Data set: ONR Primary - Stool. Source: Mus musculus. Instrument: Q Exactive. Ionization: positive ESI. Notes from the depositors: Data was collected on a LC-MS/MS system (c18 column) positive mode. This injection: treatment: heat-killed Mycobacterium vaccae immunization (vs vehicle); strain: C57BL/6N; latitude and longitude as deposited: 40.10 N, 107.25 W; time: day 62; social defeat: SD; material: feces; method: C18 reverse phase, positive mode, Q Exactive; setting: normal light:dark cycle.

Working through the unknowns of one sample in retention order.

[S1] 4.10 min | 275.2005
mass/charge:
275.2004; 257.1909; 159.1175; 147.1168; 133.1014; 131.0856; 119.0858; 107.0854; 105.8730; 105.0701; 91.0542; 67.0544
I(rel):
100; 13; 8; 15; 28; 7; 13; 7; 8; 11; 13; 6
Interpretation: Composition C18H27O2+; not identified further. A better scan would help confirm this. Estimated probability 0.97.
Annotated peaks: 275.2004 C18H27O2+ precursor; 257.1909 C18H25O+; 159.1175 C12H15+; 147.1168 C11H15+; 133.1014 C10H13+; 131.0856 C10H11+; 119.0858 C9H11+; 107.0854 C8H11+; 105.0701 C8H9+; 91.0542 C7H7+; 67.0544 C5H7+

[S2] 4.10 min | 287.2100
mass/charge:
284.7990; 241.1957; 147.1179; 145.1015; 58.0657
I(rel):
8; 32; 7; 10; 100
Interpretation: Small ions: 58.0657 C3H8N+. No confident formula. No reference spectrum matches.

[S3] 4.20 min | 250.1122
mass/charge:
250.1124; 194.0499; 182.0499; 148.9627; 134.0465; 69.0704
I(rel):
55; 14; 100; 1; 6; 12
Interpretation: Tentatively N-(3-methylbut-2-enyl)-2-methylsulfanyl-7H-purin-6-amine, CSc1nc(NCC=C(C)C)c2[nH]cnc2n1 (C11H15N5S, [M+H]+). Estimated probability 0.62.
Annotated peaks: 250.1124 C11H16N5S+ precursor; 194.0499 C7H8N5S+; 182.0499 C6H8N5S+; 134.0465 C5H4N5+; 69.0704 C5H9+
Possible structures for C11H15N5S [M+H]+ (probability): N-(3-methylbut-2-enyl)-2-methylsulfanyl-7H-purin-6-amine, CSc1nc(NCC=C(C)C)c2[nH]cnc2n1: 62%; none of these: 38%

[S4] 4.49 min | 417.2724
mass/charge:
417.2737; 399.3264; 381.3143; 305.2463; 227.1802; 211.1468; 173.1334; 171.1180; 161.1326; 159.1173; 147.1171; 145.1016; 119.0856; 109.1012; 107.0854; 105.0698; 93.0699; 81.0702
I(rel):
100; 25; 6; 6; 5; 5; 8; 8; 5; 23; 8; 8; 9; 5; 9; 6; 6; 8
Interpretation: Best ion formula, uncertain: C22H38N2NaO4+. Another ion of the same compound would help confirm this. Estimated probability 0.75.
Annotated peaks: 417.2737 C22H38N2NaO4+ precursor; 305.2463 C18H34NaO2+; 227.1802 C17H23+; 173.1334 C13H17+; 171.1180 C13H15+; 161.1326 C12H17+; 159.1173 C12H15+; 147.1171 C11H15+; 145.1016 C11H13+; 119.0856 C9H11+; 109.1012 C8H13+; 107.0854 C8H11+; 105.0698 C8H9+; 93.0699 C7H9+; 81.0702 C6H9+

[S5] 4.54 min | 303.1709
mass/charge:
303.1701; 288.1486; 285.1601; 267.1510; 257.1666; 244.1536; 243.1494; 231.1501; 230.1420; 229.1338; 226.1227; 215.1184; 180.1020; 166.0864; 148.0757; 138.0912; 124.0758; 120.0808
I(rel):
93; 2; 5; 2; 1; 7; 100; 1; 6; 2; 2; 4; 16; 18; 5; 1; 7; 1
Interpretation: [M+H]+ of C17H22N2O3; a weak lead is CCC1=C(C)C(=O)NC1=Cc1[nH]c(C)c(CCC(=O)O)c1C or something close to it. Likely class: Tetrapyrroles and derivatives. Estimated probability 0.52.
Annotated peaks: 303.1701 C17H23N2O3+ precursor; 285.1601 C17H21N2O2+; 243.1494 C15H19N2O+; 215.1184 C13H15N2O+; 180.1020 C10H14NO2+; 166.0864 C9H12NO2+; 148.0757 C9H10NO+; 124.0758 C7H10NO+
Possible structures for C17H22N2O3 [M+H]+ (probability): CCC1=C(C)C(=O)NC1=Cc1[nH]c(C)c(CCC(=O)O)c1C: 29%; CCC1=C(CC)C(=Cc2[nH]cc(CCC(=O)O)c2C)NC1=O: 5%; CCC1=C(C)C(=O)NC1=Cc1cc(C)c(CCCC(=O)O)[nH]1: 4%; none of these: 62%

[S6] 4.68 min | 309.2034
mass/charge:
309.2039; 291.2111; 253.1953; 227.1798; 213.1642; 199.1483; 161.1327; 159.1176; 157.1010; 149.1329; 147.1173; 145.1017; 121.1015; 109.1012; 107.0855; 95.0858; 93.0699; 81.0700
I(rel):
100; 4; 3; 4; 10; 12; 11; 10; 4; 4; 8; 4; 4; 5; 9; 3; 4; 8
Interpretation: Best ion formula, uncertain: C16H30NaO4+. Estimated probability 0.76.
Annotated peaks: 309.2039 C16H30NaO4+ precursor; 213.1642 C16H21+; 199.1483 C15H19+; 161.1327 C12H17+; 159.1176 C12H15+; 157.1010 C12H13+; 149.1329 C11H17+; 147.1173 C11H15+; 145.1017 C11H13+; 121.1015 C9H13+; 109.1012 C8H13+; 107.0855 C8H11+; 95.0858 C7H11+; 93.0699 C7H9+; 81.0700 C6H9+

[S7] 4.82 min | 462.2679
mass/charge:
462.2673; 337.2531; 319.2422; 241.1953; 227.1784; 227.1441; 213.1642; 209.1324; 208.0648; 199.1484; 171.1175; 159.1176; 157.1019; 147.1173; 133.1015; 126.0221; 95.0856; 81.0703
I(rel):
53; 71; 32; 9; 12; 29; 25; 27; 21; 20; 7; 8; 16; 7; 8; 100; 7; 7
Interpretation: Best ion formula, uncertain: C26H40NO4S+. Estimated probability 0.64.
Annotated peaks: 462.2673 C26H40NO4S+ precursor; 337.2531 C24H33O+; 319.2422 C24H31+; 241.1953 C18H25+; 227.1441 C16H19O+; 213.1642 C16H21+; 209.1324 C16H17+; 208.0648 C7H14NO4S+; 199.1484 C15H19+; 171.1175 C13H15+; 159.1176 C12H15+; 157.1019 C12H13+; 147.1173 C11H15+; 133.1015 C10H13+; 126.0221 C2H8NO3S+; 95.0856 C7H11+; 81.0703 C6H9+

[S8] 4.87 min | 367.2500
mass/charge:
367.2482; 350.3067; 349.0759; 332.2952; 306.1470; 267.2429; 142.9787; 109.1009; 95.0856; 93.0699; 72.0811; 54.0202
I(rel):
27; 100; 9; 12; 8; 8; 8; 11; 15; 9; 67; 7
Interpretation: Small ions: 109.1009 C8H13+, 95.0856 C7H11+, 93.0699 C7H9+, 72.0811 C4H10N+. No confident formula. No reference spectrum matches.

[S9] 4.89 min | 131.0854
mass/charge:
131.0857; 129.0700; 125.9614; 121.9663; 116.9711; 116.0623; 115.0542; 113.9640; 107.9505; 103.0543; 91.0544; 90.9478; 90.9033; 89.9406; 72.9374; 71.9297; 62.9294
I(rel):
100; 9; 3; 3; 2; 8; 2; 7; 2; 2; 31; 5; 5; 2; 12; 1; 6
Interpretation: Best ion formula, uncertain: C10H11+.

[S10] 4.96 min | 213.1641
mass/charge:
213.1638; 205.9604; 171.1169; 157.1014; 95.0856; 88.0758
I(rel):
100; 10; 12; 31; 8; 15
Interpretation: Best ion formula, uncertain: C16H21+. Estimated probability 0.90.
Annotated peaks: 213.1638 C16H21+ precursor; 171.1169 C13H15+; 157.1014 C12H13+; 95.0856 C7H11+

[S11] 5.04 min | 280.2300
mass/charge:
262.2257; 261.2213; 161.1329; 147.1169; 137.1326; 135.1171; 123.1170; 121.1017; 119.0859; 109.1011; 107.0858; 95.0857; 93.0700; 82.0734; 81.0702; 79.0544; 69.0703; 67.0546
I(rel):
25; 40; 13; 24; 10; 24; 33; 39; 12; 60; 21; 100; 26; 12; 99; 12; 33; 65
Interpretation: Small ions: 79.0544 C6H7+, 69.0703 C5H9+, 67.0546 C5H7+. No confident formula. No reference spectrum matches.

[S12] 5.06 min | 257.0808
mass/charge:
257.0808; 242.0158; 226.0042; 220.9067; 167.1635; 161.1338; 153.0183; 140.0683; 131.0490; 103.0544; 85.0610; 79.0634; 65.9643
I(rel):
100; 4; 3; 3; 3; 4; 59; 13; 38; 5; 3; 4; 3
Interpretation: C15H13O4+; most likely C15H12O4 as [M+H]+. No structure assigned. A better scan would help confirm this. Estimated probability 0.92.
Annotated peaks: 257.0808 C15H13O4+ precursor; 153.0183 C7H5O4+; 131.0490 C9H7O+; 103.0544 C8H7+
Possible structures for C15H12O4 [M+H]+ (probability): O=C1CC(=C2C=CCC=C2)Oc2cc(O)cc(O)c21 (in silico): 9%; Pinocembrin chalcone, O=C(C=Cc1ccccc1)c1c(O)cc(O)cc1O: 6%; none of these: 85%

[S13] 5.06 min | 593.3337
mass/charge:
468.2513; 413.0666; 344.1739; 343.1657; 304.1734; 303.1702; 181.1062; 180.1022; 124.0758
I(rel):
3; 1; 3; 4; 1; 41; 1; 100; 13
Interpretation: Likely Urobilinogen, CCC1=C(C)C(Cc2[nH]c(Cc3[nH]c(CC4NC(=O)C(C)=C4CC)c(C)c3CCC(=O)O)c(CCC(=O)O)c2C)NC1=O (C33H44N4O6, [M+H]+). Likely class: Tetrapyrroles and derivatives. Estimated probability 0.70.
Annotated peaks: 303.1702 C17H23N2O3+; 180.1022 C10H14NO2+; 124.0758 C7H10NO+
Possible structures for C33H44N4O6 [M+H]+ (probability): Urobilinogen, CCC1=C(C)C(Cc2[nH]c(Cc3[nH]c(CC4NC(=O)C(C)=C4CC)c(C)c3CCC(=O)O)c(CCC(=O)O)c2C)NC1=O: 70%; CCC1=C(C)C(Cc2[nH]c(Cc3[nH]c(CC4NC(=O)C(CC)=C4C)c(C)c3CCC(=O)O)c(CCC(=O)O)c2C)NC1=O: 6%; none of these: 24%

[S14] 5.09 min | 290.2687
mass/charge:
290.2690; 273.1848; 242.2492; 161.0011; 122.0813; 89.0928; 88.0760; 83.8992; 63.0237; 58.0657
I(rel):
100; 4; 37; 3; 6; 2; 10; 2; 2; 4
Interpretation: C16H36NO3+; most likely C16H35NO3 as [M+H]+. No structure assigned. Estimated probability 0.76.
Annotated peaks: 290.2690 C16H36NO3+ precursor; 242.2492 C15H32NO+; 122.0813 C4H12NO3+; 88.0760 C4H10NO+; 63.0237 C5H3+; 58.0657 C3H8N+
Possible structures for C16H35NO3 [M+H]+ (probability): N,N-bis(2-hydroxyethyl)dodecan-1-amine oxide, CCCCCCCCCCCC[N+]([O-])(CCO)CCO: 46%; none of these: 54%

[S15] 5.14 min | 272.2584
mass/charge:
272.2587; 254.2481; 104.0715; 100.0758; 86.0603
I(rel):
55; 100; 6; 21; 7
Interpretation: C16H34NO2+; most likely C16H33NO2 as [M+H]+. No structure assigned. Estimated probability 0.80.
Annotated peaks: 272.2587 C16H34NO2+ precursor; 254.2481 C16H32NO+; 104.0715 C4H10NO2+; 100.0758 C5H10NO+; 86.0603 C4H8NO+
Possible structures for C16H33NO2 [M+H]+ (probability): CCCCCCCCCCCCN1CCOC(O)C1 (in silico): 11%; none of these: 89%

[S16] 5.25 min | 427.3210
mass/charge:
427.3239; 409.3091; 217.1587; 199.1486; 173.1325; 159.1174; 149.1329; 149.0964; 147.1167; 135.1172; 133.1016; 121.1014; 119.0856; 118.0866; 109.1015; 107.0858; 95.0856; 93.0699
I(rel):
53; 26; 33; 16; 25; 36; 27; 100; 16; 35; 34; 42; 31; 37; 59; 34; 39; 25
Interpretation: Small ions: 173.1325 C13H17+, 159.1174 C12H15+, 149.1329 C11H17+, 149.0964 C10H13O+, 147.1167 C11H15+, 135.1172 C10H15+, 133.1016 C10H13+, 121.1014 C9H13+, 119.0856 C9H11+, 118.0866 C5H12NO2+, 109.1015 C8H13+, 107.0858 C8H11+, 95.0856 C7H11+, 93.0699 C7H9+. No confident formula. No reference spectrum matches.

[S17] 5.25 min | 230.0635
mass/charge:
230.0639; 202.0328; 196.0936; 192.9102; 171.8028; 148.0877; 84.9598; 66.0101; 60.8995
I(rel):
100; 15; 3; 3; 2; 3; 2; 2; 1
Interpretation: C13H12NOS+; most likely C13H11NOS as [M+H]+. No structure assigned. A better scan would help confirm this. Estimated probability 0.75.
Annotated peaks: 230.0639 C13H12NOS+ precursor; 202.0328 C11H8NOS+
Possible structures for C13H11NOS [M+H]+ (probability): CCN1C(=O)c2cccc3c(S)ccc1c23 (in silico): 11%; none of these: 89%

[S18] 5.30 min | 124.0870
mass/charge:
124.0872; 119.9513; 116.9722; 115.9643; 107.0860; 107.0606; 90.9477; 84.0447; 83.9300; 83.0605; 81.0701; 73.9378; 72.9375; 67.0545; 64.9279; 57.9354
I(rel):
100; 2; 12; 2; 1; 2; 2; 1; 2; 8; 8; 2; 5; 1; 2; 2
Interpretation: Composition C6H10N3+; not identified further.

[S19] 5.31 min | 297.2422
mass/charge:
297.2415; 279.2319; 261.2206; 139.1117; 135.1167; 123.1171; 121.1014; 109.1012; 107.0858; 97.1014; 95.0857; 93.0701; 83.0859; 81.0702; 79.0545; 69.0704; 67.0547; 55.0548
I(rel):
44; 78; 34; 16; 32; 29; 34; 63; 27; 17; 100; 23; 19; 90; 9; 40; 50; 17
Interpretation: A weak lead: FA 18:1;O2, C18H34O4, [M+H-H2O]+. Estimated probability 0.55.
Annotated peaks: 297.2415 C18H33O3+ precursor; 279.2319 C18H31O2+; 261.2206 C18H29O+; 139.1117 C9H15O+; 135.1167 C10H15+; 123.1171 C9H15+; 121.1014 C9H13+; 109.1012 C8H13+; 107.0858 C8H11+; 97.1014 C7H13+; 95.0857 C7H11+; 93.0701 C7H9+; 83.0859 C6H11+; 81.0702 C6H9+; 79.0545 C6H7+; 69.0704 C5H9+; 67.0547 C5H7+; 55.0548 C4H7+

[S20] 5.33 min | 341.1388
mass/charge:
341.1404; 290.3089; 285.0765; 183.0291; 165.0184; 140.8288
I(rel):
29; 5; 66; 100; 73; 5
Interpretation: Tentatively 8-Prenylnaringenin, CC(C)=CCc1c(O)cc(O)c2c1OC(c1ccc(O)cc1)CC2=O (C20H20O5, [M+H]+). Likely class: Flavonoids. Estimated probability 0.50.
Annotated peaks: 341.1404 C20H21O5+ precursor; 285.0765 C16H13O5+; 183.0291 C8H7O5+; 165.0184 C8H5O4+
Possible structures for C20H20O5 [M+H]+ (probability): 8-Prenylnaringenin, CC(C)=CCc1c(O)cc(O)c2c1OC(c1ccc(O)cc1)CC2=O: 50%; 6-Prenylnaringenin, CC(C)=CCc1c(O)cc2c(c1O)C(=O)CC(c1ccc(O)cc1)O2: 21%; none of these: 29%

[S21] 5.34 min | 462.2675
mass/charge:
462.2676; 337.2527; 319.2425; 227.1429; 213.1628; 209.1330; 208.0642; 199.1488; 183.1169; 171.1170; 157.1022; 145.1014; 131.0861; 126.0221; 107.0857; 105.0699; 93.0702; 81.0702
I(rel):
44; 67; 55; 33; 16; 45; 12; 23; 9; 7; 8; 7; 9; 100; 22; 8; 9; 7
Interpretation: Best ion formula, uncertain: C26H40NO4S+. Estimated probability 0.64.
Annotated peaks: 462.2676 C26H40NO4S+ precursor; 337.2527 C24H33O+; 319.2425 C24H31+; 227.1429 C16H19O+; 209.1330 C16H17+; 208.0642 C7H14NO4S+; 199.1488 C15H19+; 183.1169 C14H15+; 171.1170 C13H15+; 157.1022 C12H13+; 145.1014 C11H13+; 131.0861 C10H11+; 126.0221 C2H8NO3S+; 107.0857 C8H11+; 105.0699 C8H9+; 93.0702 C7H9+; 81.0702 C6H9+

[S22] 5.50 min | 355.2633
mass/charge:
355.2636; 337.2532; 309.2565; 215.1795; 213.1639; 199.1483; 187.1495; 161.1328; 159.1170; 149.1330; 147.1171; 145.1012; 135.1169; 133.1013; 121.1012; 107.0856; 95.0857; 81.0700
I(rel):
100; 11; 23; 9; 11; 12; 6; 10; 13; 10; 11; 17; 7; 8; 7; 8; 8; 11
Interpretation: Tentatively 12-Ketolithocholic acid, CC(CCC(=O)O)C1CCC2C3CCC4CC(O)CCC4(C)C3CC(=O)C12C (C24H38O4, [M+H-2H2O]+). Likely class: Steroids and steroid derivatives. Estimated probability 0.69.
Annotated peaks: 355.2636 C24H35O2+ precursor; 337.2532 C24H33O+; 215.1795 C16H23+; 213.1639 C16H21+; 199.1483 C15H19+; 161.1328 C12H17+; 159.1170 C12H15+; 149.1330 C11H17+; 147.1171 C11H15+; 145.1012 C11H13+; 135.1169 C10H15+; 133.1013 C10H13+; 121.1012 C9H13+; 107.0856 C8H11+; 95.0857 C7H11+; 81.0700 C6H9+
Possible structures for C24H38O4 [M+H-2H2O]+ (probability): 12-Ketolithocholic acid, CC(CCC(=O)O)C1CCC2C3CCC4CC(O)CCC4(C)C3CC(=O)C12C: 69%; none of these: 31%

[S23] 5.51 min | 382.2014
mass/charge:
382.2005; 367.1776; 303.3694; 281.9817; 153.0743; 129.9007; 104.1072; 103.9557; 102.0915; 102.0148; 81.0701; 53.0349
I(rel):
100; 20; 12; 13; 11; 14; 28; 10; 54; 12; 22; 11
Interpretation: Best ion formula, uncertain: C23H28NO4+. A better scan would help confirm this. Estimated probability 0.73.
Annotated peaks: 382.2005 C23H28NO4+ precursor; 367.1776 C22H25NO4+•; 104.1072 C5H14NO+; 102.0915 C5H12NO+; 81.0701 C6H9+

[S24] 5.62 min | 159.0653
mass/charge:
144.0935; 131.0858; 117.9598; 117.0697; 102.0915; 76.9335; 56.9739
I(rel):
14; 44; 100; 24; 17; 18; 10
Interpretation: Reads as inorganic or metal-containing ion. A better scan would help confirm this. Estimated probability 0.78.

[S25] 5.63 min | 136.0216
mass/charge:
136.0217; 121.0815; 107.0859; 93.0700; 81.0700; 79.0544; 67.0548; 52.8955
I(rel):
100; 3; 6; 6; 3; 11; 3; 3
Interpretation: No confident formula. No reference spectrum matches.
